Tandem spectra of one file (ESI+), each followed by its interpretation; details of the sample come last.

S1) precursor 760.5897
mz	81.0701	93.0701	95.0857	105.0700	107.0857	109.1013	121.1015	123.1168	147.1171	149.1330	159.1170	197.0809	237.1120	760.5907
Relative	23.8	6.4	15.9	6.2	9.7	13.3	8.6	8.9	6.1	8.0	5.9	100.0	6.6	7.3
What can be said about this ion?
Low-mass fragments fit 159.1170 C12H15+, 149.1330 C11H17+, 147.1171 C11H15+, 123.1168 C9H15+, 109.1013 C8H13+, 107.0857 C8H11+, 105.0700 C8H9+, 95.0857 C7H11+, 93.0701 C7H9+, 81.0701 C6H9+. No formula scored well. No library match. RT = 11.8 min

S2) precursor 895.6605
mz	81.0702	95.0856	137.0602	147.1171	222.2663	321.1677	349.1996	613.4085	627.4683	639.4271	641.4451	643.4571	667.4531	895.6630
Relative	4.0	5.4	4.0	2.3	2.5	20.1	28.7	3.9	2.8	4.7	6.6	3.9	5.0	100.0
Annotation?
Low-mass fragments fit 147.1171 C11H15+, 137.0602 C8H9O2+, 95.0856 C7H11+, 81.0702 C6H9+. No formula scored well. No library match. RT = 11.8 min

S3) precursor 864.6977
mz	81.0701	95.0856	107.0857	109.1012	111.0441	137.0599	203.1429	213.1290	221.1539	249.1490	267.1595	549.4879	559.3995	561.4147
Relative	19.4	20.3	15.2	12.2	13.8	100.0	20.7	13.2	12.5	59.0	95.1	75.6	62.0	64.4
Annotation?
Tentative composition C51H94NO9+. Estimated probability 0.56. RT = 11.8 min.
Peaks: m/z 81.0701 C6H9+ | m/z 95.0856 C7H11+ | m/z 107.0857 C8H11+ | m/z 109.1012 C8H13+ | m/z 111.0441 C6H7O2+ | m/z 137.0599 C8H9O2+ | m/z 203.1429 C14H19O+ | m/z 221.1539 C14H21O2+ | m/z 249.1490 C15H21O3+ | m/z 267.1595 C15H23O4+ | m/z 549.4879 C35H65O4+ | m/z 561.4147 C34H57O6+

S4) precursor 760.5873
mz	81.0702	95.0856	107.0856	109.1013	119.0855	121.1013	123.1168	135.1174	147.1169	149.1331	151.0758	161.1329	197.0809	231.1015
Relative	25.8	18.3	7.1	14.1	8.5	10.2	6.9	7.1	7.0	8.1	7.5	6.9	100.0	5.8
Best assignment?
Tentative composition C49H78NO5+. The call may need more than this one scan. Estimated probability 0.63. RT = 11.9 min.
Peaks: m/z 81.0702 C6H9+ | m/z 95.0856 C7H11+ | m/z 107.0856 C8H11+ | m/z 109.1013 C8H13+ | m/z 119.0855 C9H11+ | m/z 123.1168 C9H15+ | m/z 135.1174 C10H15+ | m/z 147.1169 C11H15+ | m/z 149.1331 C11H17+ | m/z 151.0758 C9H11O2+ | m/z 161.1329 C12H17+ | m/z 197.0809 C10H13O4+ | m/z 231.1015 C14H15O3+

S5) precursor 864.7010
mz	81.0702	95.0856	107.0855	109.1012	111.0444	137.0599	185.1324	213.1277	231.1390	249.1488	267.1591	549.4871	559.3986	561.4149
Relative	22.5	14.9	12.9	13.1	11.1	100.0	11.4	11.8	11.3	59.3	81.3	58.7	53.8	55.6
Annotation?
Low-mass fragments fit 111.0444 C6H7O2+, 109.1012 C8H13+, 107.0855 C8H11+, 95.0856 C7H11+, 81.0702 C6H9+. No formula scored well. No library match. RT = 11.9 min

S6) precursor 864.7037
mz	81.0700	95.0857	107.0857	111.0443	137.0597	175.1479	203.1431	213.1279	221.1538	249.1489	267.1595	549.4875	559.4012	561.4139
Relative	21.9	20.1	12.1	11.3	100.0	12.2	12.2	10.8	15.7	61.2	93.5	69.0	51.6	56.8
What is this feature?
Low-mass fragments fit 111.0443 C6H7O2+, 107.0857 C8H11+, 95.0857 C7H11+, 81.0700 C6H9+. No formula scored well. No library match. RT = 11.9 min

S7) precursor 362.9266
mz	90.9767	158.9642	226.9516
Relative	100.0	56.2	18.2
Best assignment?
Reads as inorganic or metal-containing ion. Estimated probability 0.80. RT = 11.9 min

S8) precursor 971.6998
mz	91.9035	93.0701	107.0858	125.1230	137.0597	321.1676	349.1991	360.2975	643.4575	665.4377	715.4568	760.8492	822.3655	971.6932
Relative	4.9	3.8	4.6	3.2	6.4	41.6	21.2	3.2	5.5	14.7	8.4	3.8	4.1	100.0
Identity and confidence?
Low-mass fragments fit 107.0858 C8H11+, 93.0701 C7H9+. No formula scored well. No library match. RT = 11.9 min

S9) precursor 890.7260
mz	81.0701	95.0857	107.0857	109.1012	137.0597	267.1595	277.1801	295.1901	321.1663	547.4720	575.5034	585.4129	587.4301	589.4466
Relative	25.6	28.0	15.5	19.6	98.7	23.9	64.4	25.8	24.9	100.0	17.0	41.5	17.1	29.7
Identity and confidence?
Low-mass fragments fit 109.1012 C8H13+, 107.0857 C8H11+, 95.0857 C7H11+, 81.0701 C6H9+. No formula scored well. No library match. RT = 11.9 min

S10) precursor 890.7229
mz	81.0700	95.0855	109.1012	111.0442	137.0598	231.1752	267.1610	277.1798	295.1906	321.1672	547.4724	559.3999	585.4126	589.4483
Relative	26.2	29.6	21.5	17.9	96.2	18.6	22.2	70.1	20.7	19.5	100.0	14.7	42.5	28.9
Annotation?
Tentative composition C55H97NNaO6+. This ion alone may not settle the call. Estimated probability 0.56. RT = 11.9 min.
Peaks: m/z 81.0700 C6H9+ | m/z 95.0855 C7H11+ | m/z 109.1012 C8H13+ | m/z 111.0442 C6H7O2+ | m/z 137.0598 C8H9O2+ | m/z 231.1752 C16H23O+ | m/z 267.1610 C18H21NO+• | m/z 277.1798 C17H25O3+ | m/z 295.1906 C17H27O4+ | m/z 321.1672 C16H26NaO5+ | m/z 559.3999 C34H55O6+ | m/z 585.4126 C34H58NaO6+ | m/z 589.4483 C36H61O6+

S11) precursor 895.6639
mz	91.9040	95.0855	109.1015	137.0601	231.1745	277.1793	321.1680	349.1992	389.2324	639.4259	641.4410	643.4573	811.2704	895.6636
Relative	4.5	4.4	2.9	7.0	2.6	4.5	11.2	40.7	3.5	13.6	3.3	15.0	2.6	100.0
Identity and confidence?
Low-mass fragments fit 137.0601 C8H9O2+, 109.1015 C8H13+, 95.0855 C7H11+. No formula scored well. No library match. RT = 11.9 min

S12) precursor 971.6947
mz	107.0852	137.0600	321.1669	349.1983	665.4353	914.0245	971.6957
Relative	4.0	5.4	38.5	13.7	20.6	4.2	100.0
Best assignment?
Low-mass fragments fit 137.0600 C8H9O2+, 107.0852 C8H11+. No formula scored well. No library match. RT = 11.9 min

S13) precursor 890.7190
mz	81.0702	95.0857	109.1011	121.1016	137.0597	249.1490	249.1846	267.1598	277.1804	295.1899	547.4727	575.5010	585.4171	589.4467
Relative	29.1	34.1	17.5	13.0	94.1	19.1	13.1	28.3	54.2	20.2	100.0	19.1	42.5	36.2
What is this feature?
Low-mass fragments fit 109.1011 C8H13+, 95.0857 C7H11+, 81.0702 C6H9+. No formula scored well. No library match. RT = 11.9 min

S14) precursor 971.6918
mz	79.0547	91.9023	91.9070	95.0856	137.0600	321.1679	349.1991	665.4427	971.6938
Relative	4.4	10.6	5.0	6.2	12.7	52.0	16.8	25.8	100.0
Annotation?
Low-mass fragments fit 137.0600 C8H9O2+, 95.0856 C7H11+, 79.0547 C6H7+. No formula scored well. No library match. RT = 11.9 min

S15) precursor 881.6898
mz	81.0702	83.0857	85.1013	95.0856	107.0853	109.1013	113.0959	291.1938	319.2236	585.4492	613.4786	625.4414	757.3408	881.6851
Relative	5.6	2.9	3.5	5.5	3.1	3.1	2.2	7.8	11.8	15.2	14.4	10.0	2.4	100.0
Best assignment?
Tentative composition C53H94NaO8+. RT = 11.9 min.
Peaks: m/z 81.0702 C6H9+ | m/z 83.0857 C6H11+ | m/z 85.1013 C6H13+ | m/z 95.0856 C7H11+ | m/z 107.0853 C8H11+ | m/z 109.1013 C8H13+ | m/z 113.0959 C7H13O+ | m/z 291.1938 C16H28NaO3+ | m/z 319.2236 C18H32NaO3+ | m/z 585.4492 C35H62NaO5+ | m/z 613.4786 C37H66NaO5+ | m/z 881.6851 C53H94NaO8+ (precursor)

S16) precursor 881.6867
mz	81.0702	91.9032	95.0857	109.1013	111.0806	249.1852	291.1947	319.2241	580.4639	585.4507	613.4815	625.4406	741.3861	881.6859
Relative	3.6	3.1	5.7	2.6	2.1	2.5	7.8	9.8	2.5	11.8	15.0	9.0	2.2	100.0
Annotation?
Tentative composition C53H94NaO8+. RT = 12.0 min.
Peaks: m/z 81.0702 C6H9+ | m/z 95.0857 C7H11+ | m/z 109.1013 C8H13+ | m/z 111.0806 C7H11O+ | m/z 249.1852 C16H25O2+ | m/z 291.1947 C18H27O3+ | m/z 319.2241 C18H32NaO3+ | m/z 881.6859 C53H94NaO8+ (precursor)

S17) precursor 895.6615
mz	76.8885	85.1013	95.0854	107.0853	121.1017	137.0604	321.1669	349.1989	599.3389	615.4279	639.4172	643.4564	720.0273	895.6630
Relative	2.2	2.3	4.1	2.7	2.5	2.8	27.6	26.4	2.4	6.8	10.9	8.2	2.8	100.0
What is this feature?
Low-mass fragments fit 137.0604 C8H9O2+, 107.0853 C8H11+, 95.0854 C7H11+, 85.1013 C6H13+. No formula scored well. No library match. RT = 12.0 min

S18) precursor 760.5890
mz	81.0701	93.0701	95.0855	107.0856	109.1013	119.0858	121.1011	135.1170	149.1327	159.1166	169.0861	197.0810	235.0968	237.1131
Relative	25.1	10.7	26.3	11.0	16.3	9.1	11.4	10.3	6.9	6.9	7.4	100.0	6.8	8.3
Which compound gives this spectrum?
Tentative composition C49H78NO5+. The call may need more than this one scan. Estimated probability 0.61. RT = 12.0 min.
Peaks: m/z 81.0701 C6H9+ | m/z 93.0701 C7H9+ | m/z 95.0855 C7H11+ | m/z 107.0856 C8H11+ | m/z 109.1013 C8H13+ | m/z 119.0858 C9H11+ | m/z 135.1170 C10H15+ | m/z 149.1327 C11H17+ | m/z 159.1166 C12H15+ | m/z 169.0861 C9H13O3+ | m/z 197.0810 C10H13O4+ | m/z 235.0968 C13H15O4+ | m/z 237.1131 C13H17O4+

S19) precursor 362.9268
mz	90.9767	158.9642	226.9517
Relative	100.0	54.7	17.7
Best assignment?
Reads as inorganic or metal-containing ion. Estimated probability 0.80. RT = 12.0 min

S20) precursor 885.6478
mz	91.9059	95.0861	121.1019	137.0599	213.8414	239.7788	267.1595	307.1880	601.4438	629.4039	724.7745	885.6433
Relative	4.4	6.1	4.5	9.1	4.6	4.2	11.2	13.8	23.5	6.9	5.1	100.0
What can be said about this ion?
Low-mass fragments fit 95.0861 C7H11+. No formula scored well. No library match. RT = 12.0 min

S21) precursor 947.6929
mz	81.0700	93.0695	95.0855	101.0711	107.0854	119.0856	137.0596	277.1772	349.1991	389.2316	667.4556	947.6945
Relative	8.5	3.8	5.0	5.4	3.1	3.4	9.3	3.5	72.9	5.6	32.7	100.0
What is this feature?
Low-mass fragments fit 101.0711 C4H9N2O+, 95.0855 C7H11+, 93.0695 C7H9+, 81.0700 C6H9+. No formula scored well. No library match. RT = 12.0 min

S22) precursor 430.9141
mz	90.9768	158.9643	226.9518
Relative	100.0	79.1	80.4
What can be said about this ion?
Reads as salt cluster ion (C6H6O12Na7+). Estimated probability 0.84. RT = 12.0 min

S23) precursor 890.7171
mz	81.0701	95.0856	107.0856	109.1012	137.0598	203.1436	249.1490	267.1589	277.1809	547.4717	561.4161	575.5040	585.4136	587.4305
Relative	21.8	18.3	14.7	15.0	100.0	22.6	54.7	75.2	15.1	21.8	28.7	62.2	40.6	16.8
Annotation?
Low-mass fragments fit 109.1012 C8H13+, 107.0856 C8H11+, 95.0856 C7H11+, 81.0701 C6H9+. No formula scored well. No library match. RT = 12.0 min

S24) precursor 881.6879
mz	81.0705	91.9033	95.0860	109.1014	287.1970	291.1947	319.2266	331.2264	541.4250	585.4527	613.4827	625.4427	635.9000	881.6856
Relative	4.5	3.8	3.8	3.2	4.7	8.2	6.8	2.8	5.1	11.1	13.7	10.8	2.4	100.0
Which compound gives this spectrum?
Tentative composition C53H94NaO8+. RT = 12.0 min.
Peaks: m/z 81.0705 C6H9+ | m/z 95.0860 C7H11+ | m/z 109.1014 C8H13+ | m/z 291.1947 C18H27O3+ | m/z 319.2266 C20H31O3+ | m/z 331.2264 C21H31O3+ | m/z 585.4527 C37H61O5+ | m/z 625.4427 C37H62NaO6+ | m/z 881.6856 C53H94NaO8+ (precursor)

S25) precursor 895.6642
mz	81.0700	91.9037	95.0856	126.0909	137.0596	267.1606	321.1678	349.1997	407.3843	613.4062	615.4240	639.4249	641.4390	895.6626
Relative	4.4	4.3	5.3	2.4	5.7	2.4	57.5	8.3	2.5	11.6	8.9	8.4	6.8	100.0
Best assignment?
Low-mass fragments fit 95.0856 C7H11+, 81.0700 C6H9+. No formula scored well. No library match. RT = 12.1 min

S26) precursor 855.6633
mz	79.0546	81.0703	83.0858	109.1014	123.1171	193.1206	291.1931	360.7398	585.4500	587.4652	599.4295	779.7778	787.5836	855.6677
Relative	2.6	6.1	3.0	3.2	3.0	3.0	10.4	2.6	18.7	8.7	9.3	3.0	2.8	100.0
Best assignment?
Low-mass fragments fit 123.1171 C9H15+, 109.1014 C8H13+, 83.0858 C6H11+, 81.0703 C6H9+, 79.0546 C6H7+. No formula scored well. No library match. RT = 12.1 min

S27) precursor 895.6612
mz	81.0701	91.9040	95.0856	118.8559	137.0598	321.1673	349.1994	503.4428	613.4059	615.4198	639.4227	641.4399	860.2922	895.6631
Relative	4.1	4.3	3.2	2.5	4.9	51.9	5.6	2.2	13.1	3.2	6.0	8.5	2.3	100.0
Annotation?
Low-mass fragments fit 95.0856 C7H11+, 81.0701 C6H9+. No formula scored well. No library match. RT = 12.1 min

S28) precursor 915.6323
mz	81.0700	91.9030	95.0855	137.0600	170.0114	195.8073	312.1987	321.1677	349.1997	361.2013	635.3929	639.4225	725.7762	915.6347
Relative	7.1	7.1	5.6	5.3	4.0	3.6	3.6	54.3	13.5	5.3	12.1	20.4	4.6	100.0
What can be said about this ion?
Low-mass fragments fit 137.0600 C8H9O2+, 95.0855 C7H11+, 81.0700 C6H9+. No formula scored well. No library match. RT = 12.1 min

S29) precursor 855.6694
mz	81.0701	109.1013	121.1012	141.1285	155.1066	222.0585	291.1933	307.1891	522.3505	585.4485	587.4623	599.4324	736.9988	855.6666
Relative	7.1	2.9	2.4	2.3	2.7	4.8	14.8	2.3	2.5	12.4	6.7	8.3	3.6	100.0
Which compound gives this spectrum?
Tentative composition C51H92NaO8+. RT = 12.1 min.
Peaks: m/z 81.0701 C6H9+ | m/z 109.1013 C8H13+ | m/z 141.1285 C9H17O+ | m/z 155.1066 C9H15O2+ | m/z 291.1933 C16H28NaO3+ | m/z 307.1891 C16H28NaO4+ | m/z 585.4485 C35H62NaO5+ | m/z 855.6666 C51H92NaO8+ (precursor)

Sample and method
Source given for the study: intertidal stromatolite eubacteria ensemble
Mass spectrometer: Q Exactive
Preparation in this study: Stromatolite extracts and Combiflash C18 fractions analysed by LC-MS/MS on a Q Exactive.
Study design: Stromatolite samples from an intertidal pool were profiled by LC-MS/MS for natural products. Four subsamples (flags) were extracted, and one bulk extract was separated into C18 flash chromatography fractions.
Setting: intertidal pool
Title: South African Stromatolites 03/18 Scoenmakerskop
